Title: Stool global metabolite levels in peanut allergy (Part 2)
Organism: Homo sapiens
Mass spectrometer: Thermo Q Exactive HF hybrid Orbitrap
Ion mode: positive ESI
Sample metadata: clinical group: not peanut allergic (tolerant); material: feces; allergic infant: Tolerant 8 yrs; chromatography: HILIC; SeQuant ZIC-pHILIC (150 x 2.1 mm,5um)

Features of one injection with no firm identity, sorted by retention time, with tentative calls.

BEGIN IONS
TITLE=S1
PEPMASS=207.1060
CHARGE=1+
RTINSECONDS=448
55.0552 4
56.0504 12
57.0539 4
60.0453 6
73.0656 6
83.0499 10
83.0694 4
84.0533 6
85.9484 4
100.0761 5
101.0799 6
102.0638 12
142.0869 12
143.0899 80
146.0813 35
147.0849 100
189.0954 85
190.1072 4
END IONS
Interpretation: Ion formula C8H16NO5+; adduct and structure open. What was isolated is the M+1 isotope of that ion.

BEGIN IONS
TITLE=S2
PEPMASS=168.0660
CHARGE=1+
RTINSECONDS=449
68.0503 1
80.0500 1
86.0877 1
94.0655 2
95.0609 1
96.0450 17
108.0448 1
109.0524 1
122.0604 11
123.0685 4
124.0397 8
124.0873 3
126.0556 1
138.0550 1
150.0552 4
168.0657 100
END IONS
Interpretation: Tentatively 2-(4-oxo-1-pyridinyl)propanoic acid, CC(C(=O)O)n1ccc(=O)cc1 (C8H9NO3, [M+H]+).
Peak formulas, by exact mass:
- 68.0503 = C4H6N+ (loss of C4H4O3)
- 94.0655 = C6H8N+ (loss of C2H2O3)
- 96.0450 = C5H6NO+ (loss of C3H4O2)
- 108.0448 = C6H6NO+ (loss of C2H4O2)
- 122.0604 = C7H8NO+ (loss of CH2O2)
- 123.0685 = C7H9NO+•
- 124.0397 = C6H6NO2+ (loss of C2H4O)
- 150.0552 = C8H8NO2+ (loss of H2O)
- 168.0657 = C8H10NO3+ precursor
Structure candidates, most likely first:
- 2-(4-oxo-1-pyridinyl)propanoic acid, CC(C(=O)O)n1ccc(=O)cc1 as [M+H]+: 0.59
- 2-(3-hydroxypyridin-1-ium-1-yl)propanoic acid, CC(C(=O)O)[n+]1cccc(O)c1 as [M+H]+: 0.08
- not listed: 0.33

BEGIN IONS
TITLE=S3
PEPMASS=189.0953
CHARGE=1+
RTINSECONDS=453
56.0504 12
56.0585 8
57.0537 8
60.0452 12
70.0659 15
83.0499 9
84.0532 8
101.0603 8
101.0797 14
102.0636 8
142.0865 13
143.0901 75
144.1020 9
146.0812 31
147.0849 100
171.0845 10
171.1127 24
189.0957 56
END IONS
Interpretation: Ion formula C8H14NO4+; adduct and structure open. What was isolated is the M+1 isotope of that ion.

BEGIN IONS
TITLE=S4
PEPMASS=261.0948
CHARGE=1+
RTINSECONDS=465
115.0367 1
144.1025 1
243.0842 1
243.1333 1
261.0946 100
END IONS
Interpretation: Ion formula probably C9H18NaO7+.
Peak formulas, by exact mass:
- 115.0367 = C3H8NaO3+ (loss of C6H10O4)
- 243.0842 = C9H16NaO6+ (loss of H2O)
- 261.0946 = C9H18NaO7+ precursor

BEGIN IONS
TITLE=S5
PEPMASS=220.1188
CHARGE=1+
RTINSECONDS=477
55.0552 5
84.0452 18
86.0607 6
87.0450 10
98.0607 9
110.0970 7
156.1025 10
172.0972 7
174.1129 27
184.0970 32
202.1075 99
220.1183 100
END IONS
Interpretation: [M+H]+ of C9H17NO5, probably pantothenic acid, CC(C)(CO)C(O)C(=O)NCCC(=O)O.
Peak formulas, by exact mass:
- 55.0552 = C4H7+ (loss of C5H11NO5)
- 84.0452 = C4H6NO+ (loss of C5H12O4)
- 86.0607 = C4H8NO+ (loss of C5H10O4)
- 87.0450 = C4H7O2+ (loss of C5H11NO3)
- 98.0607 = C5H8NO+ (loss of C4H10O4)
- 110.0970 = C7H12N+ (loss of C2H6O5)
- 156.1025 = C8H14NO2+ (loss of CH2O2 + H2O)
- 172.0972 = C8H14NO3+ (loss of CH4O2)
- 174.1129 = C8H16NO3+ (loss of CH2O2)
- 184.0970 = C9H14NO3+ (loss of 2 H2O)
- 202.1075 = C9H16NO4+ (loss of H2O)
- 220.1183 = C9H18NO5+ precursor
Structure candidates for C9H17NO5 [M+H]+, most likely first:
- pantothenic acid, CC(C)(CO)C(O)C(=O)NCCC(=O)O: 0.74
- CC(C)(CO)C(O)C(=O)OCCC(N)=O: 0.03
- not listed: 0.23

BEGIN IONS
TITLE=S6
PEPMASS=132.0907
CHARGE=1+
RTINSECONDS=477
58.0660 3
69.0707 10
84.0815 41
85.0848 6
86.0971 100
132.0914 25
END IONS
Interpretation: Fragments with one fitting formula: 86.0971 C5H12N+, 84.0815 C5H10N+. The spectrum may be mixed.

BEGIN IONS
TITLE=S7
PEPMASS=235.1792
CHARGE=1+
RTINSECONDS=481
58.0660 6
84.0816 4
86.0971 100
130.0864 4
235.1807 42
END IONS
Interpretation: Likely formula C14H22N2O ([M+H]+, ion C14H23N2O+). The spectrum may be mixed.
Peak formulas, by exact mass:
- 58.0660 = C3H8N+ (loss of C11H15NO)
- 84.0816 = C5H10N+ (loss of C9H13NO)
- 86.0971 = C5H12N+ (loss of C9H11NO)
- 235.1807 = C14H23N2O+ precursor

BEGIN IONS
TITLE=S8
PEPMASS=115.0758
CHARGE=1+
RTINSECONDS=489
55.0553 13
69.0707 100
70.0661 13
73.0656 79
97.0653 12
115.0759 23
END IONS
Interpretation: Mass differences fit H2O to 97.0653, C2H2O to 73.0656, CH2O2 to 69.0707, C2H4O2 to 55.0553. Fragments with one fitting formula: 97.0653 C6H9O+, 73.0656 C4H9O+.

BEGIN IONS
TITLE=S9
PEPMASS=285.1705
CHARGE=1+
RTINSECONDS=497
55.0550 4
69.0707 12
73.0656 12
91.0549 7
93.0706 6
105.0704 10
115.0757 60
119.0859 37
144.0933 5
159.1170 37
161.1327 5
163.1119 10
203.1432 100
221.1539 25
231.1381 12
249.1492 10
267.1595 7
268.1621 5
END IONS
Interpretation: Likely formula C15H24O5 ([M+H]+, ion C15H25O5+). The spectrum may be mixed.
Peak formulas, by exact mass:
- 55.0550 = C4H7+
- 69.0707 = C5H9+
- 73.0656 = C4H9O+
- 91.0549 = C7H7+ (loss of C8H18O5)
- 93.0706 = C7H9+ (loss of C8H16O5)
- 105.0704 = C8H9+ (loss of C7H16O5)
- 115.0757 = C6H11O2+ (loss of C9H14O3)
- 119.0859 = C9H11+ (loss of C6H14O5)
- 159.1170 = C12H15+ (loss of C3H10O5)
- 161.1327 = C12H17+ (loss of C3H8O5)
- 163.1119 = C11H15O+ (loss of C4H10O4)
- 203.1432 = C14H19O+ (loss of CH6O4)
- 221.1539 = C14H21O2+ (loss of CH2O2 + H2O)
- 231.1381 = C15H19O2+ (loss of 3 H2O)
- 249.1492 = C15H21O3+ (loss of 2 H2O)
- 267.1595 = C15H23O4+ (loss of H2O)

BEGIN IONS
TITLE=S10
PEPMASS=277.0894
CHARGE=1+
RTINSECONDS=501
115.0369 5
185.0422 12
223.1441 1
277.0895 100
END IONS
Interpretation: [M+Na]+ of C9H18O8; a weak lead is OCC(O)COC1OC(CO)C(O)C(O)C1O or something close to it.
Peak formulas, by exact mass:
- 115.0369 = C3H8NaO3+ (loss of C6H10O5)
- 185.0422 = C6H10NaO5+ (loss of C3H8O3)
- 277.0895 = C9H18NaO8+ precursor
Structure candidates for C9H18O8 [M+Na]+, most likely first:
- OCC(O)COC1OC(CO)C(O)C(O)C1O: 0.41
- 2-(alpha-galactosyl)glycerol, OCC(CO)OC1OC(CO)C(O)C(O)C1O: 0.20
- 1-O-glyceryl beta-galactofuranoside, OCC(O)COC1OC(C(O)CO)C(O)C1O: 0.06
- 5-(2,3-dihydroxypropoxy)-2-(hydroxymethyl)oxane-3,4,5-triol, OCC(O)COC1(O)COC(CO)C(O)C1O: 0.03
- not listed: 0.30

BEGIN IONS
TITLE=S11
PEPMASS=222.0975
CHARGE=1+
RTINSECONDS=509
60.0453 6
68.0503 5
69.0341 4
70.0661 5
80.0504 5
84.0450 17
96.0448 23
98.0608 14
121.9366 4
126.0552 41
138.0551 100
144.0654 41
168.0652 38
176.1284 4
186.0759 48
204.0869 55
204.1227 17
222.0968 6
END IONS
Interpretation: Likely N-acetylglucosamine, CC(=O)NC1C(O)OC(CO)C(O)C1O or a close isomer (C8H15NO6, [M+H]+).
Peak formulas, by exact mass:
- 60.0453 = C2H6NO+ (loss of C6H10O5)
- 68.0503 = C4H6N+ (loss of C4H10O6)
- 69.0341 = C4H5O+ (loss of C4H11NO5)
- 70.0661 = C4H8N+ (loss of C4H8O6)
- 80.0504 = C5H6N+ (loss of C3H10O6)
- 84.0450 = C4H6NO+ (loss of C4H10O5)
- 96.0448 = C5H6NO+ (loss of C3H10O5)
- 98.0608 = C5H8NO+ (loss of C3H8O5)
- 126.0552 = C6H8NO2+ (loss of C2H8O4)
- 138.0551 = C7H8NO2+ (loss of CH8O4)
- 144.0654 = C6H10NO3+ (loss of C2H6O3)
- 168.0652 = C8H10NO3+ (loss of 3 H2O)
- 186.0759 = C8H12NO4+ (loss of 2 H2O)
- 204.0869 = C8H14NO5+ (loss of H2O)
- 222.0968 = C8H16NO6+ precursor

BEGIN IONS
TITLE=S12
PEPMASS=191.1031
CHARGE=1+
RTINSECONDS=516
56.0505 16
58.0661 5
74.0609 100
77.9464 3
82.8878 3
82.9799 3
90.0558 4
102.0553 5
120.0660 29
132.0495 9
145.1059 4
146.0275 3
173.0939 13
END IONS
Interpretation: Likely formula C7H14N2O4 ([M+H]+, ion C7H15N2O4+). This scan alone may not settle the call.
Peak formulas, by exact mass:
- 56.0505 = C3H6N+ (loss of C4H9NO4)
- 58.0661 = C3H8N+ (loss of C4H7NO4)
- 74.0609 = C3H8NO+ (loss of C4H7NO3)
- 90.0558 = C3H8NO2+ (loss of C4H7NO2)
- 102.0553 = C4H8NO2+ (loss of C3H7NO2)
- 120.0660 = C4H10NO3+ (loss of C3H5NO)
Structure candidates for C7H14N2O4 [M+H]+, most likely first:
- alanyl-threonine, CC(N)C(=O)NC(C(=O)O)C(C)O: 0.16
- H-thr-ala-oh, CC(NC(=O)C(N)C(C)O)C(=O)O: 0.07
- not listed: 0.77

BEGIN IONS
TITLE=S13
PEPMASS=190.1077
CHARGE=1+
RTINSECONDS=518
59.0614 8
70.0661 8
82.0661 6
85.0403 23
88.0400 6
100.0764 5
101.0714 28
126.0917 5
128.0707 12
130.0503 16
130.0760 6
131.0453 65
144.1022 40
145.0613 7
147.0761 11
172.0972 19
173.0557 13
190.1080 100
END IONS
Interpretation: Ion formula C8H16NO4+; adduct and structure open. The spectrum may be mixed.

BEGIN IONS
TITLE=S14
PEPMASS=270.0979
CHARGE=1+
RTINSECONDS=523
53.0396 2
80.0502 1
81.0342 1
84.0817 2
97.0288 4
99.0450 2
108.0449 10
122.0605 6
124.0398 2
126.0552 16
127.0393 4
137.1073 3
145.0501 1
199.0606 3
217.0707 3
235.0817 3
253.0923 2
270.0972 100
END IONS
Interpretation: Ion formula probably C12H16NO6+.
Peak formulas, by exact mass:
- 53.0396 = C4H5+
- 80.0502 = C5H6N+ (loss of C7H10O6)
- 81.0342 = C5H5O+ (loss of C7H11NO5)
- 84.0817 = C5H10N+ (loss of C7H6O6)
- 97.0288 = C5H5O2+ (loss of C7H11NO4)
- 99.0450 = C5H7O2+ (loss of C7H9NO4)
- 108.0449 = C6H6NO+ (loss of C6H10O5)
- 122.0605 = C7H8NO+ (loss of C5H8O5)
- 124.0398 = C6H6NO2+ (loss of C6H10O4)
- 126.0552 = C6H8NO2+ (loss of C6H8O4)
- 127.0393 = C6H7O3+ (loss of C6H9NO3)
- 145.0501 = C6H9O4+ (loss of C6H7NO2)
- 199.0606 = C9H11O5+ (loss of C3H5NO)
- 217.0707 = C9H13O6+ (loss of C3H3N)
- 270.0972 = C12H16NO6+ precursor

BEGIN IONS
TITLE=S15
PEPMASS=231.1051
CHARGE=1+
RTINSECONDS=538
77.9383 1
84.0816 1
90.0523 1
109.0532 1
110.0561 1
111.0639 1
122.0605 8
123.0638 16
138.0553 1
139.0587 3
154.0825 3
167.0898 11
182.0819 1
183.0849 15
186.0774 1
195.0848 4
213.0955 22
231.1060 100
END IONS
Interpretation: Ion formula C10H16NO5+; adduct and structure open. What was isolated is the M+1 isotope of that ion. The spectrum may be mixed.

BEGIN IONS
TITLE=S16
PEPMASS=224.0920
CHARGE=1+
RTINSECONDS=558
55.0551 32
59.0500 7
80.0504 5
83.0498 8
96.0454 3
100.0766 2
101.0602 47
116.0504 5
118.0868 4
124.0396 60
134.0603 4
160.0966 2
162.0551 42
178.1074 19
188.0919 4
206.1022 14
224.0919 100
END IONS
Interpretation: Likely formula C11H14NO4 ([M]+, ion C11H14NO4+).
Peak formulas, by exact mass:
- 55.0551 = C4H7+ (loss of C7H7NO4)
- 59.0500 = C3H7O+ (loss of C8H7NO3)
- 80.0504 = C5H6N+ (loss of C6H8O4)
- 83.0498 = C5H7O+ (loss of C6H7NO3)
- 96.0454 = C5H6NO+ (loss of C6H8O3)
- 101.0602 = C5H9O2+ (loss of C6H5NO2)
- 116.0504 = C8H6N+ (loss of C3H8O4)
- 124.0396 = C6H6NO2+ (loss of C5H8O2)
- 134.0603 = C8H8NO+ (loss of C3H6O3)
- 162.0551 = C9H8NO2+ (loss of C2H6O2)
- 224.0919 = C11H14NO4+ precursor
Structure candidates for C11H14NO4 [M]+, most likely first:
- O=C(O)CCCC[n+]1cccc(C(=O)O)c1 (in silico): 0.21
- not listed: 0.79

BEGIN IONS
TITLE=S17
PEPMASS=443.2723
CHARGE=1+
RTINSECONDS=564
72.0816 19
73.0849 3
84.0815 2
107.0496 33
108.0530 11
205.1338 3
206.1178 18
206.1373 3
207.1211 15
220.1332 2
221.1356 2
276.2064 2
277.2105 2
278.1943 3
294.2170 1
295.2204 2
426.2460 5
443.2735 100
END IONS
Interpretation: Mass differences fit NH3 to 426.2460. Fragments with one fitting formula: 107.0496 C7H7O+, 84.0815 C5H10N+, 72.0816 C4H10N+.

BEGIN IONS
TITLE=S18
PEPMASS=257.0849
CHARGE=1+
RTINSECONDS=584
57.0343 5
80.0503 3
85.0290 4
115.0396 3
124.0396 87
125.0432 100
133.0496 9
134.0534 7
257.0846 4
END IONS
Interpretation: Ion formula C11H14NO6+; adduct and structure open. What was isolated is the M+1 isotope of that ion.

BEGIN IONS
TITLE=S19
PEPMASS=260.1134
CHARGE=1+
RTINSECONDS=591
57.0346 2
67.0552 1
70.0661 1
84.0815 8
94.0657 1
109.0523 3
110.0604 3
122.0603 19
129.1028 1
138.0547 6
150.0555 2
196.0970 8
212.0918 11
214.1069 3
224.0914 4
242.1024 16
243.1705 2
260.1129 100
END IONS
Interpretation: Likely formula C11H17NO6 ([M+H]+, ion C11H18NO6+). The spectrum may be mixed.
Peak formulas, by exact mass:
- 57.0346 = C3H5O+
- 70.0661 = C4H8N+ (loss of C7H10O6)
- 84.0815 = C5H10N+ (loss of C6H8O6)
- 94.0657 = C6H8N+ (loss of C5H10O6)
- 109.0523 = C6H7NO+•
- 110.0604 = C6H8NO+ (loss of C5H10O5)
- 122.0603 = C7H8NO+ (loss of C4H10O5)
- 138.0547 = C7H8NO2+ (loss of C4H10O4)
- 150.0555 = C8H8NO2+ (loss of C3H10O4)
- 196.0970 = C10H14NO3+ (loss of CH2O2 + H2O)
- 212.0918 = C10H14NO4+ (loss of CH4O2)
- 214.1069 = C10H16NO4+ (loss of CH2O2)
- 224.0914 = C11H14NO4+ (loss of 2 H2O)
- 242.1024 = C11H16NO5+ (loss of H2O)
- 260.1129 = C11H18NO6+ precursor

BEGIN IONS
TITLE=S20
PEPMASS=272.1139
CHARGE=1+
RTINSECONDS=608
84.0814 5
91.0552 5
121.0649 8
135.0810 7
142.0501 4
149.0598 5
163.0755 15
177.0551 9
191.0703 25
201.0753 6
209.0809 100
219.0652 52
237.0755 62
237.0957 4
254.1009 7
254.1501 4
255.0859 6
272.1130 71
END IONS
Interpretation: Likely formula C12H14O6 ([M+NH4]+, ion C12H18NO6+).
Peak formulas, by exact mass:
- 91.0552 = C7H7+ (loss of C5H11NO6)
- 121.0649 = C8H9O+ (loss of C4H9NO5)
- 135.0810 = C9H11O+ (loss of C3H7NO5)
- 149.0598 = C9H9O2+ (loss of C3H9NO4)
- 163.0755 = C10H11O2+ (loss of C2H7NO4)
- 177.0551 = C10H9O3+ (loss of C2H9NO3)
- 191.0703 = C11H11O3+ (loss of CH7NO3)
- 201.0753 = C9H13O5+ (loss of C3H5NO)
- 209.0809 = C11H13O4+ (loss of CH5NO2)
- 219.0652 = C12H11O4+ (loss of 2 H2O + NH3)
- 237.0755 = C12H13O5+ (loss of H2O + NH3)
- 255.0859 = C12H15O6+ (loss of NH3)
- 272.1130 = C12H18NO6+ precursor

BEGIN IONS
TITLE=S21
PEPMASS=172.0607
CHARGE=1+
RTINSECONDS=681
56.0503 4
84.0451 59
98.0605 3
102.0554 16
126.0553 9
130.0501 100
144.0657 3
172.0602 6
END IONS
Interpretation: Tentatively N-acetyl-dl-glutamic acid, CC(=O)NC(CCC(=O)O)C(=O)O (C7H11NO5, [M+H-H2O]+). Class: Carboxylic acids and derivatives.
Peak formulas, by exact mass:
- 56.0503 = C3H6N+ (loss of C4H4O4)
- 84.0451 = C4H6NO+ (loss of C3H4O3)
- 102.0554 = C4H8NO2+ (loss of C3H2O2)
- 126.0553 = C6H8NO2+ (loss of CH2O2)
- 130.0501 = C5H8NO3+ (loss of C2H2O)
- 172.0602 = C7H10NO4+ precursor
Structure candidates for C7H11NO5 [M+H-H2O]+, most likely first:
- N-acetyl-dl-glutamic acid, CC(=O)NC(CCC(=O)O)C(=O)O: 0.64
- not listed: 0.36

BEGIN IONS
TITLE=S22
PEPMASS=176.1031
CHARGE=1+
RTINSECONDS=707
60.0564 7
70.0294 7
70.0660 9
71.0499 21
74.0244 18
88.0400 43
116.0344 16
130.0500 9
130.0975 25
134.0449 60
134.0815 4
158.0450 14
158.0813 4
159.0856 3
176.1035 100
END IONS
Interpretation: Likely formula C6H13N3O3 ([M+H]+, ion C6H14N3O3+). The spectrum may be mixed.
Peak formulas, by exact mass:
- 70.0294 = C3H4NO+ (loss of C3H10N2O2)
- 70.0660 = C4H8N+ (loss of C2H6N2O3)
- 71.0499 = C4H7O+ (loss of C2H7N3O2)
- 74.0244 = C2H4NO2+ (loss of C4H10N2O)
- 88.0400 = C3H6NO2+ (loss of C3H8N2O)
- 116.0344 = C4H6NO3+ (loss of C2H8N2)
- 130.0500 = C5H8NO3+ (loss of CH6N2)
- 130.0975 = C5H12N3O+ (loss of CH2O2)
- 134.0815 = C5H12NO3+ (loss of CH2N2)
- 176.1035 = C6H14N3O3+ precursor
Structure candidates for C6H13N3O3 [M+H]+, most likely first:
- 5-Guanidino-2-hydroxypentanoic acid, N=C(N)NCCCC(O)C(=O)O: 0.41
- not listed: 0.59

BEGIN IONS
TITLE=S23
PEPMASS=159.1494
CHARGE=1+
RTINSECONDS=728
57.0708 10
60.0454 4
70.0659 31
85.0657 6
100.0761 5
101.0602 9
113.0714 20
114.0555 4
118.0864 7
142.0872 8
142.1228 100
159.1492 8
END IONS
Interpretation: Ion formula probably C8H19N2O+. The call may need more than this one scan.
Peak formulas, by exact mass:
- 57.0708 = C4H9+ (loss of C4H10N2O)
- 70.0659 = C4H8N+ (loss of C4H11NO)
- 85.0657 = C5H9O+ (loss of C3H10N2)
- 100.0761 = C5H10NO+ (loss of C3H9N)
- 142.1228 = C8H16NO+ (loss of NH3)
- 159.1492 = C8H19N2O+ precursor

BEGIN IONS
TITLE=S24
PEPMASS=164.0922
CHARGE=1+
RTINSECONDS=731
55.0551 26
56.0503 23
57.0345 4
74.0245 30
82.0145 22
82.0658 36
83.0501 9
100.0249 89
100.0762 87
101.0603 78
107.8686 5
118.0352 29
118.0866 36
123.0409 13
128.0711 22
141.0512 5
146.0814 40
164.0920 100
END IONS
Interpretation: Likely formula C6H13NO4 ([M+H]+, ion C6H14NO4+).
Peak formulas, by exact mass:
- 55.0551 = C4H7+ (loss of C2H7NO4)
- 56.0503 = C3H6N+ (loss of C3H8O4)
- 57.0345 = C3H5O+ (loss of C3H9NO3)
- 74.0245 = C2H4NO2+ (loss of C4H10O2)
- 82.0658 = C5H8N+ (loss of CH6O4)
- 83.0501 = C5H7O+ (loss of CH7NO3)
- 100.0762 = C5H10NO+ (loss of CH2O2 + H2O)
- 101.0603 = C5H9O2+ (loss of CH5NO2)
- 118.0866 = C5H12NO2+ (loss of CH2O2)
- 128.0711 = C6H10NO2+ (loss of 2 H2O)
- 146.0814 = C6H12NO3+ (loss of H2O)
- 164.0920 = C6H14NO4+ precursor
Structure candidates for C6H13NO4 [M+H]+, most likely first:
- 2-amino-5,6-dihydroxyhexanoic acid, NC(CCC(O)CO)C(=O)O: 0.15
- 2-amino-6,6-dihydroxyhexanoic acid, NC(CCCC(O)O)C(=O)O: 0.06
- not listed: 0.79

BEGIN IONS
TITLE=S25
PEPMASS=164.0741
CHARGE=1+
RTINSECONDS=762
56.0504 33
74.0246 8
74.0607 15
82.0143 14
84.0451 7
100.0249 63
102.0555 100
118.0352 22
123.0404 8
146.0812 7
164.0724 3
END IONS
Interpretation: Tentatively S-methylmethionine, C[S+](C)CCC(N)C(=O)O (C6H14NO2S, [M]+). The call may need more than this one scan.
Peak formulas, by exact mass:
- 56.0504 = C3H6N+ (loss of C3H8O2S)
- 74.0246 = C2H4NO2+ (loss of C4H10S)
- 74.0607 = C3H8NO+ (loss of C3H6OS)
- 84.0451 = C4H6NO+ (loss of C2H8OS)
- 102.0555 = C4H8NO2+ (loss of C2H6S)
- 164.0724 = C6H14NO2S+ precursor
Structure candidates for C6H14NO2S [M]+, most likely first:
- S-methylmethionine, C[S+](C)CCC(N)C(=O)O: 0.55
- not listed: 0.45
